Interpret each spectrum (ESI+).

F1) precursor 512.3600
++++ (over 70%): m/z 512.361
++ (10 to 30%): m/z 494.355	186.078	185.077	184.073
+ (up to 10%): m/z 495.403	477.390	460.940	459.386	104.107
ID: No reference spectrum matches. Formula: undetermined. Losses from the precursor: H2O to 494.355. Small ions: 104.107 C5H14NO+. tR 2.0 min.

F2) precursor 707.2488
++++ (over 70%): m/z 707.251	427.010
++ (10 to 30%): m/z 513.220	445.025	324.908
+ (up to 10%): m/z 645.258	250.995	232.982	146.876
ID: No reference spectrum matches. Tentative formulas, best first: C25H49NaO19P+ 0.10. tR 2.0 min.

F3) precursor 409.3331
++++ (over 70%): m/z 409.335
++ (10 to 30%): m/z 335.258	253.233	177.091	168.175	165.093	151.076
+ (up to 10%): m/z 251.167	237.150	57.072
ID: Tentative composition C25H45O4+. This scan alone may not settle the call. tR 2.0 min.

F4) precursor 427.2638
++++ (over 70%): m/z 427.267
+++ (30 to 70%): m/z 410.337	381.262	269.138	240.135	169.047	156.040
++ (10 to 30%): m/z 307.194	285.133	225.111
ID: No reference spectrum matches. Formula: undetermined. Losses from the precursor: CH2O2 to 381.262. tR 2.0 min.

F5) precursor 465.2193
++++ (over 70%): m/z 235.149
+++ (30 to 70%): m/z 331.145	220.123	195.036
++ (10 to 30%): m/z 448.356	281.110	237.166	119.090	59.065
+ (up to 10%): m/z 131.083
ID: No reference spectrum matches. Tentative formulas, best first: C27H33N2O3S+ 0.20. tR 2.0 min.

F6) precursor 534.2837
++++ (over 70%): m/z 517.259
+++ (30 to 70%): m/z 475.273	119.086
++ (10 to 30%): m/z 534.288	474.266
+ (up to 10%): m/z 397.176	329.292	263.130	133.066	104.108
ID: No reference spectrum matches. Formula: undetermined. Losses from the precursor: NH3 to 517.259, C2H4O2 to 474.266. Small ions: 119.086 C9H11+. tR 2.1 min.

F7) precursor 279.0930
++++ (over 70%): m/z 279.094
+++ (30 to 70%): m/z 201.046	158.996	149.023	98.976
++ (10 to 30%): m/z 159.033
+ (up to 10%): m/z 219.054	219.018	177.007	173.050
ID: Triphenylphosphine oxide, O=P(c1ccccc1)(c1ccccc1)c1ccccc1 or a close isomer (C18H15OP, [M+H]+). tR 2.1 min.

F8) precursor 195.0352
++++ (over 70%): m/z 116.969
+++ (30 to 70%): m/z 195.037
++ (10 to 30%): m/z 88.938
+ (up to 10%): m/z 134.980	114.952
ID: Likely inorganic or metal-containing ion. Confidence 0.80. tR 2.1 min.

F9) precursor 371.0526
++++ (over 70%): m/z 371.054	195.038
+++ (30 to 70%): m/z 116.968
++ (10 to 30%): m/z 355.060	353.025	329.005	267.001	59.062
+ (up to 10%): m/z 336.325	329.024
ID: Likely metal adduct ion. This scan alone may not settle the call. Confidence 0.75. tR 2.1 min.

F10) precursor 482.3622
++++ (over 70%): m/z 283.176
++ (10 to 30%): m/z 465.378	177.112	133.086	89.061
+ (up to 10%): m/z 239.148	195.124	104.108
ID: Tentative composition C24H53NO6P+. tR 2.1 min.

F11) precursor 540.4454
++++ (over 70%): m/z 540.450 [C28H62NO8+ precursor]
+++ (30 to 70%): m/z 327.201 [C14H31O8+]
++ (10 to 30%): m/z 505.426	133.086
+ (up to 10%): m/z 523.402	482.380	469.406	436.174	372.971	89.062
ID: Likely formula C28H58O8 ([M+NH4]+, ion C28H62NO8+). This scan alone may not settle the call. Confidence 0.77. tR 2.1 min.
Structure candidates for C28H58O8 [M+NH4]+, most likely first: CCCCCCCCCCCCCCOCCOCCOCCOCCOCCOCCOCCO (0.19); CCCCCCCCCCCCC(C)OCCOCCOCCOCCOCCOCCOCCO (in silico) (0.04); none of these (0.77)

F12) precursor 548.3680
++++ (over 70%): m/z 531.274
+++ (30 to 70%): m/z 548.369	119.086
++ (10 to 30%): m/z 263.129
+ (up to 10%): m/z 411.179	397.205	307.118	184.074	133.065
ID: Ion formula C28H55NO7P+; adduct and structure open. tR 2.1 min.

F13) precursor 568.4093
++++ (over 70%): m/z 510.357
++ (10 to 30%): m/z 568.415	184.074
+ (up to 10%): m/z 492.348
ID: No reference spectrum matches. Tentative formulas, best first: C34H54N3O4+ 0.13. tR 2.1 min.

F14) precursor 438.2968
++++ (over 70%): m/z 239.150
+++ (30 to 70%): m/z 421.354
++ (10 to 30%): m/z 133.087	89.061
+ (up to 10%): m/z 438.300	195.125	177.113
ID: Tentative composition C21H45NO6P+. tR 2.1 min.

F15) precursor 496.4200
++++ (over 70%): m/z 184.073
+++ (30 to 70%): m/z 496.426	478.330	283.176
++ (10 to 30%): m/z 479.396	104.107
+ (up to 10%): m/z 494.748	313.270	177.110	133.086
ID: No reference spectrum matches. Formula: undetermined. Losses from the precursor: NH3 to 479.396. Small ions: 104.107 C5H14NO+. tR 2.2 min.

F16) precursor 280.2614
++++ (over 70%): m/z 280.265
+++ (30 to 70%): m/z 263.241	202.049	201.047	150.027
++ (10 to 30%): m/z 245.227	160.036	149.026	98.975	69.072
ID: Tentative composition C18H34NO+. Some main peaks are unassigned, so the spectrum may be mixed. tR 2.2 min.

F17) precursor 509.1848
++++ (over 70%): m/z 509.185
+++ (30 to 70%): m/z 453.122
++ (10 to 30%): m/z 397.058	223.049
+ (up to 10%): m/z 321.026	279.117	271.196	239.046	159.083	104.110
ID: Likely metal adduct ion. Confidence 0.66. tR 2.2 min.

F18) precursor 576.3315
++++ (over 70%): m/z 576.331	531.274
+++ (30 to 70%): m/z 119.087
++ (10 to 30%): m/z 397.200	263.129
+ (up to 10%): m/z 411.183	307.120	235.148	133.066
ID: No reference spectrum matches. Tentative formulas, best first: C35H46NO6+ 0.19. Losses from the precursor: C2H7N to 531.274. Small ions: 119.087 C9H11+. tR 2.2 min.

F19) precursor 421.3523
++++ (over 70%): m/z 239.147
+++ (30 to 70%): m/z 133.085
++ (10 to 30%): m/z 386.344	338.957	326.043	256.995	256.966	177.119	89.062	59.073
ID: Ion formula C23H49O6+; adduct and structure open. This scan alone may not settle the call. tR 2.2 min.

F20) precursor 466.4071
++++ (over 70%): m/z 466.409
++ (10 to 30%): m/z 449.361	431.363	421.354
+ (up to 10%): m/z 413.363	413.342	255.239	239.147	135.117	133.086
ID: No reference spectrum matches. Formula: undetermined. Losses from the precursor: C2H7N to 421.354. Small ions: 135.117 C10H15+. tR 2.2 min.

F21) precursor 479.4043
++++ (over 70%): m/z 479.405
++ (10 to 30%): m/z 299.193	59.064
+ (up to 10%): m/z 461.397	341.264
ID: Tentative composition C25H55N2O6+. This ion alone may not settle the call. tR 2.2 min.

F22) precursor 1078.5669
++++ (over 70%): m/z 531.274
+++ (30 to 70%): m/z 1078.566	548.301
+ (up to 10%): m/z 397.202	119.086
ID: Tentative composition C66H80NO12+. This ion alone may not settle the call. Some main peaks are unassigned, so the spectrum may be mixed. tR 2.3 min.

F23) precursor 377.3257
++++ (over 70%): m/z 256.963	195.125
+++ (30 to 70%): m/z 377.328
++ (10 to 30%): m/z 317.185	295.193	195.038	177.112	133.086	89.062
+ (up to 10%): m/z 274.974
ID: Tentative composition C21H45O5+. tR 2.3 min.

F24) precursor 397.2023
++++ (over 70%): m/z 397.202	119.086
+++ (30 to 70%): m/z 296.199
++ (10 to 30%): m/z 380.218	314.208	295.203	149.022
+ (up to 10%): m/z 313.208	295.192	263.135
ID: Tentative composition C24H29O5+. This scan alone may not settle the call. tR 2.3 min.

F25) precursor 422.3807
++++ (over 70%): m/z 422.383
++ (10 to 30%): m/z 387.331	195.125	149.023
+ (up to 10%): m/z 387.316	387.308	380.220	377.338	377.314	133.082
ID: Tentative composition C23H52NO5+. This scan alone may not settle the call. tR 2.3 min.

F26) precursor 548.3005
++++ (over 70%): m/z 531.273 [C33H39O6+ (loss of NH3)]
+++ (30 to 70%): m/z 119.086 [C9H11+]
++ (10 to 30%): m/z 548.300 [C33H42NO6+ precursor]	397.201 [C24H29O5+]	263.128 [C15H19O4+]	133.066 [C9H9O+]
+ (up to 10%): m/z 411.181 [C24H27O6+]	307.118 [C16H19O6+]	235.149
ID: Likely formula C33H38O6 ([M+NH4]+, ion C33H42NO6+). Confidence 0.90. tR 2.3 min.

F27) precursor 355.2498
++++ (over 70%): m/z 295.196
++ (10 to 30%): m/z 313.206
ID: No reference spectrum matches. Tentative formulas, best first: C19H36N2O2P+ 0.48. Losses from the precursor: C3H6 to 313.206. tR 2.3 min.

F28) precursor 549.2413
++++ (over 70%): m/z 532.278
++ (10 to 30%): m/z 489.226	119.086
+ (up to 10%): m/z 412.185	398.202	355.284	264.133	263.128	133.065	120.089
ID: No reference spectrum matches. Formula: undetermined. Losses from the precursor: C2H4O2 to 489.226. Small ions: 119.086 C9H11+. tR 2.3 min.

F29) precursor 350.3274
++++ (over 70%): m/z 151.097 [C6H15O4+]
+++ (30 to 70%): m/z 333.301 [C19H41O4+ (loss of NH3)]
++ (10 to 30%): m/z 350.327 [C19H44NO4+ precursor]	133.087	89.061
ID: [M+NH4]+ of C19H40O4; a weak lead is 2-[2-(2-tridecoxyethoxy)ethoxy]ethanol, CCCCCCCCCCCCCOCCOCCOCCO or something close to it. Likely class: Organooxygen compounds. Confidence 0.51. tR 2.4 min.
Structure candidates for C19H40O4 [M+NH4]+, most likely first: 2-[2-(2-tridecoxyethoxy)ethoxy]ethanol, CCCCCCCCCCCCCOCCOCCOCCO (0.51); none of these (0.49)

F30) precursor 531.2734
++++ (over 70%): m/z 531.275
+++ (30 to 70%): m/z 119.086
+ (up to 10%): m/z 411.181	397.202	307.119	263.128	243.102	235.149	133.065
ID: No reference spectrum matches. Tentative formulas, best first: C33H39O6+ 0.38; C26H44O9P+ 0.11. Small ions: 119.086 C9H11+. tR 2.4 min.

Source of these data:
Source: Homo sapiens
Material: fasted plasma
Clinical group: bipolar disorder (type I)
Method: positive mode QTOF
Study: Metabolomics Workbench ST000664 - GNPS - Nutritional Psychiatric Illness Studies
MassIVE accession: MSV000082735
